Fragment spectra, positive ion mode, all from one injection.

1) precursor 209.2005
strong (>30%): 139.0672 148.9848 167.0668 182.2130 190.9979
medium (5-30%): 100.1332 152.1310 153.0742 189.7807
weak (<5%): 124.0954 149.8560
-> Likely siloxane background ion. This scan alone may not settle the call. (p = 0.93). RT 33.9 min.

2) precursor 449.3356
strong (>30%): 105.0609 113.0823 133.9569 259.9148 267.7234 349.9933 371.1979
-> Tentative composition C26H45N2O4+. This scan alone may not settle the call. RT 33.9 min.

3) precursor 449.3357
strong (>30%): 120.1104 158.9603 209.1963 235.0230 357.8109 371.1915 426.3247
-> Tentative composition C26H45N2O4+. This scan alone may not settle the call. RT 34.1 min.

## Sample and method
Species: Homo sapiens
Instrument: LTQ Velos ETD
Study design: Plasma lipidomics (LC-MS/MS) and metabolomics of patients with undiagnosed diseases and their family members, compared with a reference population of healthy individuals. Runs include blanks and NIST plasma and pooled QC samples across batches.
Method: LC-MS/MS lipidomics, positive mode
Material: blood plasma
Clinical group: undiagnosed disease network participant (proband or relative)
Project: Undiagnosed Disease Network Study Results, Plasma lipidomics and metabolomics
